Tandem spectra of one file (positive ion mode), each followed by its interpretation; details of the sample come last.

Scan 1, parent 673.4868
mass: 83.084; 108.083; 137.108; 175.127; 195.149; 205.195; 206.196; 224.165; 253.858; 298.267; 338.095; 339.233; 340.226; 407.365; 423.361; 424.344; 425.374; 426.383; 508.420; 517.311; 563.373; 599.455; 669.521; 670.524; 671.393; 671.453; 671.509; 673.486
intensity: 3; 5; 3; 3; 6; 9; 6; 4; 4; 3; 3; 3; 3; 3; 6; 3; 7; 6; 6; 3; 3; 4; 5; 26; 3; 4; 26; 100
By mass alone: 137.108 C8H13N2+, 83.084 C6H11+. No confident formula. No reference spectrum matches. Retention time: 6.2 min.

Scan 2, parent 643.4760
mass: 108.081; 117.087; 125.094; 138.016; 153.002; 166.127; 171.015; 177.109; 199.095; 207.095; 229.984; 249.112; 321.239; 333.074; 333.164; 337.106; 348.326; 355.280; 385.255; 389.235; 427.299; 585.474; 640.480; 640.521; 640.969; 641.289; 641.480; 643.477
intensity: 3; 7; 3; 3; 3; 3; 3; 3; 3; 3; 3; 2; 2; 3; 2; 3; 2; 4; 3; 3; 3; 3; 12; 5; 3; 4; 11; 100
By mass alone: 108.081 C7H10N+. No confident formula. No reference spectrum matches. Retention time: 6.3 min.

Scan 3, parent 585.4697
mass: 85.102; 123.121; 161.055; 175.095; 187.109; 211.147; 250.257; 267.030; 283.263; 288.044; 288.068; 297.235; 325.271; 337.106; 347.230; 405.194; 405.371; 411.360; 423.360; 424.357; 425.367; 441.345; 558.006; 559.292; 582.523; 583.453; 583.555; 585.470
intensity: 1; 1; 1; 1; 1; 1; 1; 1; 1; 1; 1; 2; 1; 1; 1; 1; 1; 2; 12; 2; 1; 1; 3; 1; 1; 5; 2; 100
Ion formula C32H66NaO7+; adduct and structure open. This ion alone may not settle the call. Retention time: 6.4 min.

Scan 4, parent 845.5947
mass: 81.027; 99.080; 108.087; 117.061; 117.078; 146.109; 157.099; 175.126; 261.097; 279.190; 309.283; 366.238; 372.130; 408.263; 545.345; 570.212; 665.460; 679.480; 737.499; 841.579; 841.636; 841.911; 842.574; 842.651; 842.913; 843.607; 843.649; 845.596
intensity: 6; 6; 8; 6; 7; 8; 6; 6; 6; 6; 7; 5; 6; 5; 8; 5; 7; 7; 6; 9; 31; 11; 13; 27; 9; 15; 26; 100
Best ion formula, uncertain: C44H86NaO13+. This scan alone may not settle the call. Retention time: 6.4 min.

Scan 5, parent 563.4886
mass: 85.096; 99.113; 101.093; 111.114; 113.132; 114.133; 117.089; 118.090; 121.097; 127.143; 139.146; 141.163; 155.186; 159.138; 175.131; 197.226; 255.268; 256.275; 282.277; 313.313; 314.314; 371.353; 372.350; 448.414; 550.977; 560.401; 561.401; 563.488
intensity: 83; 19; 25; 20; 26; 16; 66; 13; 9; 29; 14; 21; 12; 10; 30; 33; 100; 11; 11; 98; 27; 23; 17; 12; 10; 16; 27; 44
C32H67O7+; most likely C32H66O7 as [M+H]+. No structure assigned. Retention time: 6.4 min.

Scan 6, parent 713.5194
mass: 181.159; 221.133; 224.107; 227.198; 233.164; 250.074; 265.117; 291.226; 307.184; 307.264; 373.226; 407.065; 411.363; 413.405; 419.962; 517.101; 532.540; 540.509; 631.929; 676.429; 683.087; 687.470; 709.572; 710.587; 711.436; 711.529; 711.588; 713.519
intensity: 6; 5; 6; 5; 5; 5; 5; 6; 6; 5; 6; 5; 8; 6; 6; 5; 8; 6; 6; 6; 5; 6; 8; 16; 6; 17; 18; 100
Best ion formula, uncertain: C38H74NaO10+. This ion alone may not settle the call. Retention time: 6.5 min.

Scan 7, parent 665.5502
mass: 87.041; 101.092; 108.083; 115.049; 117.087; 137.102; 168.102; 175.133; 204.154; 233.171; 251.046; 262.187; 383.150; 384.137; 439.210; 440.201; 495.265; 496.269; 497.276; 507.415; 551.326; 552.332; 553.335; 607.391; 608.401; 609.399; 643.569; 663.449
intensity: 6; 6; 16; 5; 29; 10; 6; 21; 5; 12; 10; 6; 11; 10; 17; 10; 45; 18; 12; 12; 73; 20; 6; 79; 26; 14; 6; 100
Best ion formula, uncertain: C37H77O9+. Much of the strong signal is not assigned to this ion. Retention time: 6.5 min.

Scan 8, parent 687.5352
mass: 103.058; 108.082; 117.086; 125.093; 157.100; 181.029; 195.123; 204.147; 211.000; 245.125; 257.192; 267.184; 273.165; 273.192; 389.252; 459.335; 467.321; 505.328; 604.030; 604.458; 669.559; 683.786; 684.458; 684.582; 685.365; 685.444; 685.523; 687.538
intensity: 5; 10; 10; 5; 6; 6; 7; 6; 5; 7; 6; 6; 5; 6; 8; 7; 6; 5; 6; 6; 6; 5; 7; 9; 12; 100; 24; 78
Best ion formula, uncertain: C37H76NaO9+. This ion alone may not settle the call. Retention time: 6.5 min.

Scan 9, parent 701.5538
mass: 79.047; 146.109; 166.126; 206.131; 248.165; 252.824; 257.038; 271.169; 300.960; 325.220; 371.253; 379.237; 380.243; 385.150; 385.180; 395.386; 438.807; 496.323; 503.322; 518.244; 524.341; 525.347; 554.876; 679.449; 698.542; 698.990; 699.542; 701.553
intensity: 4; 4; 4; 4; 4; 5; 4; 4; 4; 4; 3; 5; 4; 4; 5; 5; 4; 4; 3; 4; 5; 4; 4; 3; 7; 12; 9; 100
Best ion formula, uncertain: C38H78NaO9+. This ion alone may not settle the call. Retention time: 6.7 min.

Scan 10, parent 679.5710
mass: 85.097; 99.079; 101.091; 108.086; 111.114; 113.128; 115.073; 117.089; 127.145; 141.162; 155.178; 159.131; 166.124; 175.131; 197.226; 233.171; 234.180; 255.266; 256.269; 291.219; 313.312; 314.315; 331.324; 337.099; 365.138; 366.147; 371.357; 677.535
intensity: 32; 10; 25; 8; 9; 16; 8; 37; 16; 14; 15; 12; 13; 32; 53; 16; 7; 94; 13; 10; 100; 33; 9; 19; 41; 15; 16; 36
C38H79O9+; most likely C38H78O9 as [M+H]+. No structure assigned. Retention time: 6.8 min.

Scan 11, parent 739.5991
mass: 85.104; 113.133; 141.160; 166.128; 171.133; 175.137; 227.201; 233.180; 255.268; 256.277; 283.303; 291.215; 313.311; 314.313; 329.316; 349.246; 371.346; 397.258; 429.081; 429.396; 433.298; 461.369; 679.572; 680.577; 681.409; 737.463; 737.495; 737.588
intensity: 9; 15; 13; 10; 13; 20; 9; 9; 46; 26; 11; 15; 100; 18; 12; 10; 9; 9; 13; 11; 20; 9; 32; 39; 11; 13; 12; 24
Mass differences fit C2H4O2 to 679.572. By mass alone: 113.133 C8H17+. No confident formula. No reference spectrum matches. Retention time: 6.8 min.

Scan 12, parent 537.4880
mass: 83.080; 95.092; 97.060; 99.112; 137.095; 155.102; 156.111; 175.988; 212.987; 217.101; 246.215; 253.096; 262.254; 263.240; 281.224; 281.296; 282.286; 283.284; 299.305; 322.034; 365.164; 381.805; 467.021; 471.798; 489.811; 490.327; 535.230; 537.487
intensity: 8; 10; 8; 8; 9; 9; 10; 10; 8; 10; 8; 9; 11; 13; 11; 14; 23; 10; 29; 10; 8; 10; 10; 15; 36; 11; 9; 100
Best ion formula, uncertain: C34H65O4+. This ion alone may not settle the call. Retention time: 6.9 min.

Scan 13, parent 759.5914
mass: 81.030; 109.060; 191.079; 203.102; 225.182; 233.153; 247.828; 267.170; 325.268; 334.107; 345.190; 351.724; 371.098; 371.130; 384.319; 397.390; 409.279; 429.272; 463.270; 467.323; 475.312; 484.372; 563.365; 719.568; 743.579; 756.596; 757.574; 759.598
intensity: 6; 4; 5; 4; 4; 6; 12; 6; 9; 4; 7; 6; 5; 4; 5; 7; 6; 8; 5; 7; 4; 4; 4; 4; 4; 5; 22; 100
Best ion formula, uncertain: C41H84NaO10+. This ion alone may not settle the call. Retention time: 6.9 min.

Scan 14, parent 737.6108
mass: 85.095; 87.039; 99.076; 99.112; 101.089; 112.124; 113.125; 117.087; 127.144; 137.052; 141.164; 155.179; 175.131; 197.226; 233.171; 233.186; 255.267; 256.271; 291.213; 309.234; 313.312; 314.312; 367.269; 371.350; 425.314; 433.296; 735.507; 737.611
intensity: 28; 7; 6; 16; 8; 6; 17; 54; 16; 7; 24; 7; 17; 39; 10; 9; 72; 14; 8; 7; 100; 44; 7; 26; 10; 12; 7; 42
C41H85O10+; most likely C41H84O10 as [M+H]+. No structure assigned. (p = 0.75). Retention time: 7.0 min.
Structure candidates for C41H84O10 [M+H]+, most likely first: CCCCCCCCCCCCCCOCC(C)OCC(C)OCC(C)OCC(C)OCC(C)OCC(C)OCC(C)OCC(C)OCC(C)O (in silico) (0.13); none of these (0.87)
Annotated peaks: 737.611 precursor; 371.350 C23H47O3+; 367.269 C18H39O7+; 313.312 C20H41O2+; 291.213 C15H31O5+; 255.267 C17H35O+; 197.226 C14H29+; 175.131 C9H19O3+; 155.179 C11H23+; 141.164 C10H21+

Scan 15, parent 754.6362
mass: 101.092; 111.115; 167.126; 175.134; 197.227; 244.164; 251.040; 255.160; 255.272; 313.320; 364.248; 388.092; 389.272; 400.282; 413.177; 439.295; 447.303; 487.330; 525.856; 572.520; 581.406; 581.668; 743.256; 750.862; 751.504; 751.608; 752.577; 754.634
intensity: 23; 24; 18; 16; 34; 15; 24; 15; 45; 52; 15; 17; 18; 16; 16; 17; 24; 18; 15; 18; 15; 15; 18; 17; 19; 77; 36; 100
Best ion formula, uncertain: C41H88NO10+. This ion alone may not settle the call. Much of the strong signal is not assigned to this ion. Retention time: 7.0 min.

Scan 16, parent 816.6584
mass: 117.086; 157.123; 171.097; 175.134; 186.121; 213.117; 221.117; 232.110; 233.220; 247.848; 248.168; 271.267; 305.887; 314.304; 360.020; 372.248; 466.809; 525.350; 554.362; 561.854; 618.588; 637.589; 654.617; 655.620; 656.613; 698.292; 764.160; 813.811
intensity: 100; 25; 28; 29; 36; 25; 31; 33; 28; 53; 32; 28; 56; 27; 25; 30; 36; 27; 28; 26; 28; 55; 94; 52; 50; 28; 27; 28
Best ion formula, uncertain: C46H90NO10+. This scan alone may not settle the call. Much of the strong signal is not assigned to this ion. Retention time: 7.3 min.

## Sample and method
Organism: Homo sapiens
MS platform: maXis
This injection: material: skin; clinical group: healthy
Title: DrugMetabolism
Tags: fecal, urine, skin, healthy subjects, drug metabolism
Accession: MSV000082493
